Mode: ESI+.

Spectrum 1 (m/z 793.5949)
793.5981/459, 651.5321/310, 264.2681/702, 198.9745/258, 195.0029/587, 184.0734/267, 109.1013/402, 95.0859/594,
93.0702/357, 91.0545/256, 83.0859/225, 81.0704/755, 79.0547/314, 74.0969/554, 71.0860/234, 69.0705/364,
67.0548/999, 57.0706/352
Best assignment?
Tentatively the lipid PC O-38:6 (C46H82NO7P, [M+H]+). The selected precursor is its M+1 isotope peak. tR 4.9 min.

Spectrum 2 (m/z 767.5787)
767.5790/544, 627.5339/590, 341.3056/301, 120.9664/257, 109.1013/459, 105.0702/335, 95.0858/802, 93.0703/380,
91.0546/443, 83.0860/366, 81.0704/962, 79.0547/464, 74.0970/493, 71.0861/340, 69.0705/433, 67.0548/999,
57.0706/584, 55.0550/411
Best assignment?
Small ions: 109.1013 C8H13+, 105.0702 C8H9+, 95.0858 C7H11+, 93.0703 C7H9+, 91.0546 C7H7+, 83.0860 C6H11+, 81.0704 C6H9+, 79.0547 C6H7+, 74.0970 C4H12N+, 71.0861 C5H11+, 69.0705 C5H9+, 67.0548 C5H7+, 57.0706 C4H9+, 55.0550 C4H7+. No formula scored well. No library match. tR 4.9 min.

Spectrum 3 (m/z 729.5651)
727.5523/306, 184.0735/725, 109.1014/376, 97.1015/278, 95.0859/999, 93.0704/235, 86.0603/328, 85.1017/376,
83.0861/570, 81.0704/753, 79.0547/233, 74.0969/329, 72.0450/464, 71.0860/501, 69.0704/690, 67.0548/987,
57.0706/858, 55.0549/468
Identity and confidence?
Small ions: 109.1014 C8H13+, 97.1015 C7H13+, 95.0859 C7H11+, 93.0704 C7H9+, 86.0603 C4H8NO+, 85.1017 C6H13+, 83.0861 C6H11+, 81.0704 C6H9+, 79.0547 C6H7+, 74.0969 C4H12N+, 72.0450 C3H6NO+, 71.0860 C5H11+, 69.0704 C5H9+, 67.0548 C5H7+, 57.0706 C4H9+, 55.0549 C4H7+. Tentative formulas, best first: C40H77N2O9+ (93% of fragment height). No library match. tR 4.9 min.

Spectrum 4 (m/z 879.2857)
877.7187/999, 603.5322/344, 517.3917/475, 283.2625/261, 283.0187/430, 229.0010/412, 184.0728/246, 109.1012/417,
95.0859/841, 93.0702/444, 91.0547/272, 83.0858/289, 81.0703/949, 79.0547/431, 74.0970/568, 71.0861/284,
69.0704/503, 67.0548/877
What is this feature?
Small ions: 109.1012 C8H13+, 95.0859 C7H11+, 93.0702 C7H9+, 91.0547 C7H7+, 83.0858 C6H11+, 81.0703 C6H9+, 79.0547 C6H7+, 74.0970 C4H12N+, 71.0861 C5H11+, 69.0704 C5H9+, 67.0548 C5H7+. No formula scored well. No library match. tR 4.9 min.

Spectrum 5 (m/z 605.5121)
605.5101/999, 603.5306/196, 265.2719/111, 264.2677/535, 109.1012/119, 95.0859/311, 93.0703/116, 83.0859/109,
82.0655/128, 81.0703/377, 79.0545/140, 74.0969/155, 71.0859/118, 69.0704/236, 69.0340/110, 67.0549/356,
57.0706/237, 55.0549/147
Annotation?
Small ions: 109.1012 C8H13+, 95.0859 C7H11+, 93.0703 C7H9+, 83.0859 C6H11+, 82.0655 C5H8N+, 81.0703 C6H9+, 79.0545 C6H7+, 74.0969 C4H12N+, 71.0859 C5H11+, 69.0704 C5H9+, 69.0340 C4H5O+, 67.0549 C5H7+, 57.0706 C4H9+, 55.0549 C4H7+. No formula scored well. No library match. tR 4.9 min.

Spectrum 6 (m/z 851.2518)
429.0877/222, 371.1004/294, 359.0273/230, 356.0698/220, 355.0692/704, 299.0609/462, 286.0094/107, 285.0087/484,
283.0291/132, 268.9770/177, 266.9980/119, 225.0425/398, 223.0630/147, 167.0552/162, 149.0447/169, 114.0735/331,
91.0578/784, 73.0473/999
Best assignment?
No formula scored well. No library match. tR 5.0 min.

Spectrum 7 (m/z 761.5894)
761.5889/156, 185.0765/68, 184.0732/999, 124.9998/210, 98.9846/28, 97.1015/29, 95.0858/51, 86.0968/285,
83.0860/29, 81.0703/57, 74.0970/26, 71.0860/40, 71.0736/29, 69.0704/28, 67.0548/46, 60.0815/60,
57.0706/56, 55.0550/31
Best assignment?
Tentative composition C42H83NO8P+. The selected precursor is its M+1 isotope peak. tR 5.0 min.

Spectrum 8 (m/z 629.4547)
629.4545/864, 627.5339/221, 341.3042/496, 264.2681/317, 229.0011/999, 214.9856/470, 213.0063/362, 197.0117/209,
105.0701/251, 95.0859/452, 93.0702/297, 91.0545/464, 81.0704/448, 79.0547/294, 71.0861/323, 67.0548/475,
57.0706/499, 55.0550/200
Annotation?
Small ions: 105.0701 C8H9+, 95.0859 C7H11+, 93.0702 C7H9+, 91.0545 C7H7+, 81.0704 C6H9+, 79.0547 C6H7+, 71.0861 C5H11+, 67.0548 C5H7+, 57.0706 C4H9+, 55.0550 C4H7+. No formula scored well. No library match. tR 5.0 min.

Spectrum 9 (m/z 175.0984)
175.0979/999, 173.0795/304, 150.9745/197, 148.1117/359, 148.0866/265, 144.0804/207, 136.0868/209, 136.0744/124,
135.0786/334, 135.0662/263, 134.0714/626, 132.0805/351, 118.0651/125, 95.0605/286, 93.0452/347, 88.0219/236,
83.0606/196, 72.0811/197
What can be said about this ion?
Composition C9H11N4+; not identified further. This scan alone may not settle the call. tR 5.0 min.
Peak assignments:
  175.0979 C9H11N4+ precursor
  148.0866 C8H10N3+ loss of HCN
  136.0868 C7H10N3+ loss of C2HN
  136.0744 C6H8N4+•
  135.0786 C7H9N3+•
  135.0662 C6H7N4+ loss of C3H4
  134.0714 C7H8N3+ loss of C2H3N
  118.0651 C8H8N+ loss of CH3N3
  95.0605 C5H7N2+ loss of C4H4N2
  93.0452 C5H5N2+ loss of C4H6N2
  83.0606 C4H7N2+ loss of C5H4N2

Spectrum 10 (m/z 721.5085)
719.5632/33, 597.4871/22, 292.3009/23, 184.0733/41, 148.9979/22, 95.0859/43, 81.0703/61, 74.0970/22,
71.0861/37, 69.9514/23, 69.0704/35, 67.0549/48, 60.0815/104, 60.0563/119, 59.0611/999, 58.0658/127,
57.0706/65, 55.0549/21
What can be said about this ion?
Tentative composition C44H70N2O4P+. This ion alone may not settle the call. tR 5.0 min.
Peak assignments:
  184.0733 C5H15NO4P+
  95.0859 C7H11+
  81.0703 C6H9+
  67.0549 C5H7+
  60.0815 C3H10N+
  59.0611 C2H7N2+
  58.0658 C3H8N+
  57.0706 C4H9+

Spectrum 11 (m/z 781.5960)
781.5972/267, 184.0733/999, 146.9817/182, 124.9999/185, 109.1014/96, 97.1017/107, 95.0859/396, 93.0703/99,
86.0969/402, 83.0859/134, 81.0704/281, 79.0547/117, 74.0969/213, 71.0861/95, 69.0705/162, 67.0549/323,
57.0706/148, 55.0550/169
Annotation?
Small ions: 109.1014 C8H13+, 97.1017 C7H13+, 95.0859 C7H11+, 93.0703 C7H9+, 86.0969 C5H12N+, 83.0859 C6H11+, 81.0704 C6H9+, 79.0547 C6H7+, 74.0969 C4H12N+, 71.0861 C5H11+, 69.0705 C5H9+, 67.0549 C5H7+, 57.0706 C4H9+, 55.0550 C4H7+. No formula scored well. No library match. tR 5.0 min.

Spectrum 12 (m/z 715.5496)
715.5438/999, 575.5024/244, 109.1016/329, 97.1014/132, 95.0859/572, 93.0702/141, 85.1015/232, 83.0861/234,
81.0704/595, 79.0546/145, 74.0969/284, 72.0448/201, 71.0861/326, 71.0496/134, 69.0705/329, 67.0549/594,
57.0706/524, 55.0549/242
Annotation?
Small ions: 109.1016 C8H13+, 97.1014 C7H13+, 95.0859 C7H11+, 93.0702 C7H9+, 85.1015 C6H13+, 83.0861 C6H11+, 81.0704 C6H9+, 79.0546 C6H7+, 74.0969 C4H12N+, 72.0448 C3H6NO+, 71.0861 C5H11+, 71.0496 C4H7O+, 69.0705 C5H9+, 67.0549 C5H7+, 57.0706 C4H9+, 55.0549 C4H7+. Tentative formulas, best first: C39H75N2O9+ (100% of fragment height). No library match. tR 5.0 min.

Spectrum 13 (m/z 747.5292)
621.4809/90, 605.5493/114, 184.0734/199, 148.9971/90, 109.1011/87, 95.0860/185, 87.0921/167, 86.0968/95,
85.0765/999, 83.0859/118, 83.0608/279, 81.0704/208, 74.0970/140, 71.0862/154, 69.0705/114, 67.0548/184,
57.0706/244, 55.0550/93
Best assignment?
Small ions: 109.1011 C8H13+, 95.0860 C7H11+, 87.0921 C4H11N2+, 86.0968 C5H12N+, 85.0765 C4H9N2+, 83.0859 C6H11+, 83.0608 C4H7N2+, 81.0704 C6H9+, 74.0970 C4H12N+, 71.0862 C5H11+, 69.0705 C5H9+, 67.0548 C5H7+, 57.0706 C4H9+, 55.0550 C4H7+. Tentative formulas, best first: C39H76N2O9P+ (96% of fragment height). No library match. tR 5.1 min.

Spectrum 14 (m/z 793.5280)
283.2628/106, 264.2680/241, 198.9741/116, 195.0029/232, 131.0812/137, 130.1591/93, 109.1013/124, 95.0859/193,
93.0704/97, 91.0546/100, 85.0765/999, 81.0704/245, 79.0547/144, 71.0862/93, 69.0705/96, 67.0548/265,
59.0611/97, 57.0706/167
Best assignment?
Small ions: 131.0812 C5H11N2O2+, 130.1591 C8H20N+, 109.1013 C8H13+, 95.0859 C7H11+, 93.0704 C7H9+, 91.0546 C7H7+, 85.0765 C4H9N2+, 81.0704 C6H9+, 79.0547 C6H7+, 71.0862 C5H11+, 69.0705 C5H9+, 67.0548 C5H7+, 59.0611 C2H7N2+, 57.0706 C4H9+. No formula scored well. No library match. tR 5.1 min.

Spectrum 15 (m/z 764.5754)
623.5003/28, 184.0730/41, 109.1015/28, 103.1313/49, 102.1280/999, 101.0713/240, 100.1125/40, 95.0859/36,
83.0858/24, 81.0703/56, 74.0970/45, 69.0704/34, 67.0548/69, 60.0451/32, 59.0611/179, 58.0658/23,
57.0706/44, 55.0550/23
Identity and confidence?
Small ions: 102.1280 C6H16N+, 101.0713 C4H9N2O+, 81.0703 C6H9+, 67.0548 C5H7+, 59.0611 C2H7N2+. No formula scored well. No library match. tR 5.1 min.

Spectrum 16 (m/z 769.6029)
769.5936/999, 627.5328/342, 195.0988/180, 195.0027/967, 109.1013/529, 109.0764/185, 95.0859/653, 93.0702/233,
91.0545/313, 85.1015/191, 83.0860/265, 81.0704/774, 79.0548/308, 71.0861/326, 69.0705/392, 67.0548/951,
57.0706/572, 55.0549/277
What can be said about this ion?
Small ions: 109.1013 C8H13+, 109.0764 C6H9N2+, 95.0859 C7H11+, 93.0702 C7H9+, 91.0545 C7H7+, 85.1015 C6H13+, 83.0860 C6H11+, 81.0704 C6H9+, 79.0548 C6H7+, 71.0861 C5H11+, 69.0705 C5H9+, 67.0548 C5H7+, 57.0706 C4H9+, 55.0549 C4H7+. No formula scored well. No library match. tR 5.1 min.

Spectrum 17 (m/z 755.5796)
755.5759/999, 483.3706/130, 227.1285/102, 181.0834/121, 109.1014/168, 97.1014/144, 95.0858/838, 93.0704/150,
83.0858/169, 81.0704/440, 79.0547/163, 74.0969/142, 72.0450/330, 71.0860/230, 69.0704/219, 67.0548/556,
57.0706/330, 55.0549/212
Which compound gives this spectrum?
Small ions: 109.1014 C8H13+, 97.1014 C7H13+, 95.0858 C7H11+, 93.0704 C7H9+, 83.0858 C6H11+, 81.0704 C6H9+, 79.0547 C6H7+, 74.0969 C4H12N+, 72.0450 C3H6NO+, 71.0860 C5H11+, 69.0704 C5H9+, 67.0548 C5H7+, 57.0706 C4H9+, 55.0549 C4H7+. Tentative formulas, best first: C42H79N2O9+ (93% of fragment height). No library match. tR 5.1 min.

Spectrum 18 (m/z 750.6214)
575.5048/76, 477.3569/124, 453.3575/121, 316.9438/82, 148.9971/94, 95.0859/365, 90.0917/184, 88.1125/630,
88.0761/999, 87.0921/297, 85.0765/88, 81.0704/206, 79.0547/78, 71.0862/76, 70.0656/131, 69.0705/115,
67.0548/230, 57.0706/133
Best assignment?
Small ions: 95.0859 C7H11+, 90.0917 C4H12NO+, 88.1125 C5H14N+, 88.0761 C4H10NO+, 87.0921 C4H11N2+, 85.0765 C4H9N2+, 81.0704 C6H9+, 79.0547 C6H7+, 71.0862 C5H11+, 70.0656 C4H8N+, 69.0705 C5H9+, 67.0548 C5H7+, 57.0706 C4H9+. No formula scored well. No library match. tR 5.1 min.

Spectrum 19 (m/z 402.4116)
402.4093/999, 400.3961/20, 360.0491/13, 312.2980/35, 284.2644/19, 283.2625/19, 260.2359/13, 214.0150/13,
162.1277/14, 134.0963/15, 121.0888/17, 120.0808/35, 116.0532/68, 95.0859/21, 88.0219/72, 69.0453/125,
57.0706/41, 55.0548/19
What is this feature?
Small ions: 162.1277 C11H16N+, 134.0963 C9H12N+, 120.0808 C8H10N+, 95.0859 C7H11+, 69.0453 C3H5N2+, 57.0706 C4H9+, 55.0548 C4H7+. No formula scored well. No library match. tR 5.1 min.

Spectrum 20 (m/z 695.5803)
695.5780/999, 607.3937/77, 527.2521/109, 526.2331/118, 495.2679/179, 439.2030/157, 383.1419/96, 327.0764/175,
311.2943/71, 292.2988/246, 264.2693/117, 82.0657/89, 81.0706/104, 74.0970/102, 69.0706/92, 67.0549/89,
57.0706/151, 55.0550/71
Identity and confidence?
Small ions: 82.0657 C5H8N+, 81.0706 C6H9+, 74.0970 C4H12N+, 69.0706 C5H9+, 67.0549 C5H7+, 57.0706 C4H9+, 55.0550 C4H7+. No formula scored well. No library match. tR 5.1 min.

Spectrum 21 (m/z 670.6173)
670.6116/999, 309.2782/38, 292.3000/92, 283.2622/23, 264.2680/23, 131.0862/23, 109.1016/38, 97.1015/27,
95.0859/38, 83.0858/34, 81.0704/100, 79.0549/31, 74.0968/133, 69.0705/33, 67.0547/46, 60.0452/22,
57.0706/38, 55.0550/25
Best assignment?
Small ions: 131.0862 C10H11+, 109.1016 C8H13+, 97.1015 C7H13+, 95.0859 C7H11+, 83.0858 C6H11+, 81.0704 C6H9+, 79.0549 C6H7+, 74.0968 C4H12N+, 69.0705 C5H9+, 67.0547 C5H7+, 60.0452 C2H6NO+, 57.0706 C4H9+, 55.0550 C4H7+. No formula scored well. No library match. tR 5.1 min.

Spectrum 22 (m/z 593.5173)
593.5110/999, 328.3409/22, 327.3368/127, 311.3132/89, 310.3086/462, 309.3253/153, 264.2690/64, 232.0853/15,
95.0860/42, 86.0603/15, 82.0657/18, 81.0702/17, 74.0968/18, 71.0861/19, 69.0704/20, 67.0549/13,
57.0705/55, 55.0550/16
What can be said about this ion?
Small ions: 95.0860 C7H11+, 57.0705 C4H9+. No formula scored well. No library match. tR 5.2 min.

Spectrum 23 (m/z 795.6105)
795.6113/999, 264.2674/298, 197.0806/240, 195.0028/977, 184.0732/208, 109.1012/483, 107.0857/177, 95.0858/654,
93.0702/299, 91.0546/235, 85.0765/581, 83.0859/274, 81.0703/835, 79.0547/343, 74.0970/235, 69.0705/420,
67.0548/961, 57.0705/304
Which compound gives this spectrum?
Tentative composition C46H85NO7P+. Class: Glycerophospholipids. The selected precursor is its M+1 isotope peak. tR 5.2 min.

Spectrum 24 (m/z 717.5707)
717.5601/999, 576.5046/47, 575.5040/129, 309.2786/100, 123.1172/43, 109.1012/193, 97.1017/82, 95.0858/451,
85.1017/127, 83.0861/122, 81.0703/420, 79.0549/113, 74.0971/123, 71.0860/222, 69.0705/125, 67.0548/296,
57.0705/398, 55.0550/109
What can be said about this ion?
Small ions: 123.1172 C9H15+, 109.1012 C8H13+, 97.1017 C7H13+, 95.0858 C7H11+, 85.1017 C6H13+, 83.0861 C6H11+, 81.0703 C6H9+, 79.0549 C6H7+, 74.0971 C4H12N+, 71.0860 C5H11+, 69.0705 C5H9+, 67.0548 C5H7+, 57.0705 C4H9+, 55.0550 C4H7+. No formula scored well. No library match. tR 5.2 min.

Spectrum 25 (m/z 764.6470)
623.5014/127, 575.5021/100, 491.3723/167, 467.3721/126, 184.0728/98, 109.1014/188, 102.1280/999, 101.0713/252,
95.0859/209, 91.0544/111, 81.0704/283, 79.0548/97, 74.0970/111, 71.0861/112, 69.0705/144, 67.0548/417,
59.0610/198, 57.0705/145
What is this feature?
Small ions: 109.1014 C8H13+, 102.1280 C6H16N+, 101.0713 C4H9N2O+, 95.0859 C7H11+, 91.0544 C7H7+, 81.0704 C6H9+, 79.0548 C6H7+, 74.0970 C4H12N+, 71.0861 C5H11+, 69.0705 C5H9+, 67.0548 C5H7+, 59.0610 C2H7N2+, 57.0705 C4H9+. No formula scored well. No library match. tR 5.2 min.

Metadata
Instrument: Q Exactive Plus
This injection: method: C8 reverse phase, positive mode ddMS2, Q Exactive Plus; run type: standard
Project: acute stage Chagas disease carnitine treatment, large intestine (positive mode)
